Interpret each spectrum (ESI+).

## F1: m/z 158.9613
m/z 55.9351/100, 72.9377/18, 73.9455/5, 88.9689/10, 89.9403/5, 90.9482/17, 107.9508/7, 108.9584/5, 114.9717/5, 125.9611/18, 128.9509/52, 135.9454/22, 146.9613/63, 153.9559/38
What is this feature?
Likely inorganic or metal-containing ion. Estimated probability 0.80. RT 8.9 min.

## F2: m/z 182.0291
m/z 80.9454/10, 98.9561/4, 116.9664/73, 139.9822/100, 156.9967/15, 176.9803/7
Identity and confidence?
Likely inorganic or metal-containing ion. Estimated probability 0.80. RT 8.9 min.

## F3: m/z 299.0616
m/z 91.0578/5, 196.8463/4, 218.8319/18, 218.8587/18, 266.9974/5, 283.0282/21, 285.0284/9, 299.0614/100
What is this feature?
Best ion formula, uncertain: C12H16N2O3PS+. A better scan would help confirm this. RT 8.9 min.

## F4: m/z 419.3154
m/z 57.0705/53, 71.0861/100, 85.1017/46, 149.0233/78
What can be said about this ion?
Ion C26H43O4+, likely [M+H]+ of C26H42O4; structure open. Class: Benzene and substituted derivatives. Estimated probability 0.98. RT 8.9 min.
Peak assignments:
149.0233 = C8H5O3+
85.1017 = C6H13+
71.0861 = C5H11+
57.0705 = C4H9+
Structure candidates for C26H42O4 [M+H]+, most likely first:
Diisononyl phthalate, CC(C)CCCCCCOC(=O)c1ccccc1C(=O)OCCCCCCC(C)C: 30%
Bis(3,5,5-trimethylhexyl) phthalate, CC(CCOC(=O)c1ccccc1C(=O)OCCC(C)CC(C)(C)C)CC(C)(C)C: 5%
bis(2,4-dimethylheptyl) benzene-1,2-dicarboxylate, CCCC(C)CC(C)COC(=O)c1ccccc1C(=O)OCC(C)CC(C)CCC: 3%
not listed: 62%

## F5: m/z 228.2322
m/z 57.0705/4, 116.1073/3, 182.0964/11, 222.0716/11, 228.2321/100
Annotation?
Best ion formula, uncertain: C14H30NO+. A better scan would help confirm this. RT 8.9 min.

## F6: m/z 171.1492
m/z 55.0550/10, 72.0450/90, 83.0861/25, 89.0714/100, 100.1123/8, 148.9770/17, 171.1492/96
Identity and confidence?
Ion C9H19N2O+, likely [M+H]+ of C9H18N2O; structure open. Estimated probability 0.90. RT 8.9 min.
Peak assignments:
171.1492 = C9H19N2O+ (precursor)
100.1123 = C6H14N+ (loss of C3H5NO)
89.0714 = C3H9N2O+ (loss of C6H10)
83.0861 = C6H11+ (loss of C3H8N2O)
72.0450 = C3H6NO+ (loss of C6H13N)
55.0550 = C4H7+ (loss of C5H12N2O)
Structure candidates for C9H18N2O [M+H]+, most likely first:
3-Cyclohexyl-1,1-dimethylurea, CN(C)C(=O)NC1CCCCC1: 28%
not listed: 72%

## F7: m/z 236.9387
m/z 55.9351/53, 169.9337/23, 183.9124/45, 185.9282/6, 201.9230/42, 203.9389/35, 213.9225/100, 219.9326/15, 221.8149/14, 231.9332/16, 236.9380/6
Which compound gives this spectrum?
Likely inorganic or metal-containing ion. Estimated probability 0.80. RT 8.9 min.

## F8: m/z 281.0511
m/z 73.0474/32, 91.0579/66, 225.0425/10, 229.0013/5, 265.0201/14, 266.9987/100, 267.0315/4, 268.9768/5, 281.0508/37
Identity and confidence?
Likely siloxane background ion. Estimated probability 0.95. RT 8.9 min.

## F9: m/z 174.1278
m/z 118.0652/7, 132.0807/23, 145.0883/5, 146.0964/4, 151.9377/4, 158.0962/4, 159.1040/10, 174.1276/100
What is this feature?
Likely 2,2,4-Trimethyl-1,2-dihydroquinoline, CC1=CC(C)(C)Nc2ccccc21 or a close isomer (C12H15N, [M+H]+). Class: Quinolines and derivatives. Estimated probability 0.85. RT 8.9 min.
Peak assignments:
174.1276 = C12H16N+ (precursor)
159.1040 = C11H13N+•
158.0962 = C11H12N+ (loss of CH4)
146.0964 = C10H12N+ (loss of C2H4)
145.0883 = C10H11N+•
132.0807 = C9H10N+ (loss of C3H6)
118.0652 = C8H8N+ (loss of C4H8)
Structure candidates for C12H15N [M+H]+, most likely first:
2,2,4-Trimethyl-1,2-dihydroquinoline, CC1=CC(C)(C)Nc2ccccc21: 45%
not listed: 55%

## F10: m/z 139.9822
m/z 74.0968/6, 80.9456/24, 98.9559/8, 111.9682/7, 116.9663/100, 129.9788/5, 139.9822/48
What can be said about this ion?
Likely inorganic or metal-containing ion. Estimated probability 0.80. RT 8.9 min.

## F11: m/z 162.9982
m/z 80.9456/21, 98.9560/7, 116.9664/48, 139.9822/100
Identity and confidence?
Likely inorganic or metal-containing ion. Estimated probability 0.80. RT 8.9 min.

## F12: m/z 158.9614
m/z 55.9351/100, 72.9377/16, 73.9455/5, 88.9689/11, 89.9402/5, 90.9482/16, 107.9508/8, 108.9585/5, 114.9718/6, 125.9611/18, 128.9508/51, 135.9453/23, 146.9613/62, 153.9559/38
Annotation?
Likely inorganic or metal-containing ion. Estimated probability 0.80. RT 9.0 min.

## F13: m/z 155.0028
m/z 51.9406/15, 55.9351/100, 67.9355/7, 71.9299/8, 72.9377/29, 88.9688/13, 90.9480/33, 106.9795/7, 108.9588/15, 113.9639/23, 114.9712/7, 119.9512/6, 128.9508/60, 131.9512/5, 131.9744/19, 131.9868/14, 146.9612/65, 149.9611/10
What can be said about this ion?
Likely inorganic or metal-containing ion. Estimated probability 0.80. RT 9.0 min.

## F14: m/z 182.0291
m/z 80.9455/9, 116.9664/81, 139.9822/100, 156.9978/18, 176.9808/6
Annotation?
Likely inorganic or metal-containing ion. Estimated probability 0.80. RT 9.0 min.

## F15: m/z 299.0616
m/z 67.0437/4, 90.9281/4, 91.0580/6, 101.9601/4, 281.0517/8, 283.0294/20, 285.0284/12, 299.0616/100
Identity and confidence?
Likely metal adduct ion. Estimated probability 0.52. RT 9.0 min.

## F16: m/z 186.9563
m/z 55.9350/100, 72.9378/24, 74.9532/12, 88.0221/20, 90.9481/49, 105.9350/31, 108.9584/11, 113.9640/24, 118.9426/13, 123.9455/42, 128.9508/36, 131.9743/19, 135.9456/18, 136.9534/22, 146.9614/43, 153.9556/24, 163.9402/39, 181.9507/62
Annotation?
Likely inorganic or metal-containing ion. Estimated probability 0.80. RT 9.0 min.

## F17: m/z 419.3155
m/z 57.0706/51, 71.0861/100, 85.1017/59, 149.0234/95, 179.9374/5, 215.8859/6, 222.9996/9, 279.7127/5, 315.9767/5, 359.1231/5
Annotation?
Ion C26H43O4+, likely [M+H]+ of C26H42O4; structure open. Class: Benzene and substituted derivatives. Estimated probability 0.97. RT 9.0 min.
Peak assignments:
149.0234 = C8H5O3+
85.1017 = C6H13+
71.0861 = C5H11+
57.0706 = C4H9+
Structure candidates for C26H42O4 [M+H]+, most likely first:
Diisononyl phthalate, CC(C)CCCCCCOC(=O)c1ccccc1C(=O)OCCCCCCC(C)C: 30%
Bis(3,5,5-trimethylhexyl) phthalate, CC(CCOC(=O)c1ccccc1C(=O)OCCC(C)CC(C)(C)C)CC(C)(C)C: 5%
bis(2,4-dimethylheptyl) benzene-1,2-dicarboxylate, CCCC(C)CC(C)COC(=O)c1ccccc1C(=O)OCC(C)CC(C)CCC: 3%
not listed: 62%

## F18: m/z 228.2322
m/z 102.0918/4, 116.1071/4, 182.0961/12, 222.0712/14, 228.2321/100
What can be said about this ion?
Ion formula C14H30NO+; adduct and structure open. A better scan would help confirm this. RT 9.0 min.

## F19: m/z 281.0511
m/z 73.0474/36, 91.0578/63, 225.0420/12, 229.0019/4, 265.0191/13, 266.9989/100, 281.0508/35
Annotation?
Likely siloxane background ion. Estimated probability 0.95. RT 9.0 min.

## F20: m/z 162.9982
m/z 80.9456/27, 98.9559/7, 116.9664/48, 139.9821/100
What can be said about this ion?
Likely inorganic or metal-containing ion. Estimated probability 0.80. RT 9.0 min.

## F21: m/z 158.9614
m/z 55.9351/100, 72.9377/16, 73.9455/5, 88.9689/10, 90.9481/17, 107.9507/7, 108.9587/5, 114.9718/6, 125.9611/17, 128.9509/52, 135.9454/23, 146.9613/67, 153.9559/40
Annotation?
Likely inorganic or metal-containing ion. Estimated probability 0.80. RT 9.0 min.

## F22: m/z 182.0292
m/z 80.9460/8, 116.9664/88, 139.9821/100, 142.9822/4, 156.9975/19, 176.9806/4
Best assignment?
Likely inorganic or metal-containing ion. Estimated probability 0.80. RT 9.1 min.

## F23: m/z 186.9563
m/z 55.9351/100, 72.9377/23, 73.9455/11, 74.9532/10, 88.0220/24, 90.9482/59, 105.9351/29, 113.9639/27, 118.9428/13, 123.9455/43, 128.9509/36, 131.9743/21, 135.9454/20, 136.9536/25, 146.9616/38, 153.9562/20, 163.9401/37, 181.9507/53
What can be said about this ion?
Likely inorganic or metal-containing ion. Estimated probability 0.80. RT 9.1 min.

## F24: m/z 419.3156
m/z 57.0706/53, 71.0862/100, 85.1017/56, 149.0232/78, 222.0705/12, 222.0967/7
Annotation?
Ion C26H43O4+, likely [M+H]+ of C26H42O4; structure open. Class: Benzene and substituted derivatives. Estimated probability 0.97. RT 9.1 min.
Peak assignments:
149.0232 = C8H5O3+
85.1017 = C6H13+
71.0862 = C5H11+
57.0706 = C4H9+
Structure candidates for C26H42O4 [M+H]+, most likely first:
Diisononyl phthalate, CC(C)CCCCCCOC(=O)c1ccccc1C(=O)OCCCCCCC(C)C: 30%
Bis(3,5,5-trimethylhexyl) phthalate, CC(CCOC(=O)c1ccccc1C(=O)OCCC(C)CC(C)(C)C)CC(C)(C)C: 5%
bis(2,4-dimethylheptyl) benzene-1,2-dicarboxylate, CCCC(C)CC(C)COC(=O)c1ccccc1C(=O)OCC(C)CC(C)CCC: 3%
not listed: 62%

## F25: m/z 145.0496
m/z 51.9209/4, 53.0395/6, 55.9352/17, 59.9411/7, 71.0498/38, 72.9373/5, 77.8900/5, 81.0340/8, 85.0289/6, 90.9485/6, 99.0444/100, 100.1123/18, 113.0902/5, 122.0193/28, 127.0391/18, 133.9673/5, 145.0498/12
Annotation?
Ion formula C6H9O4+; adduct and structure open. A better scan would help confirm this. Estimated probability 0.98. RT 9.1 min.
Peak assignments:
145.0498 = C6H9O4+ (precursor)
127.0391 = C6H7O3+ (loss of H2O)
99.0444 = C5H7O2+ (loss of CH2O2)
85.0289 = C4H5O2+ (loss of C2H4O2)
81.0340 = C5H5O+ (loss of CH2O2 + H2O)
71.0498 = C4H7O+ (loss of C2H2O3)
53.0395 = C4H5+ (loss of C2H4O4)

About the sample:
Organisms in the study include: Botrytis cinerea, Bacillus subtilis
MS platform: Q Exactive HF
Method: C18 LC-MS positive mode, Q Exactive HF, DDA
Project: Botrytis-Bacillus - Interaction
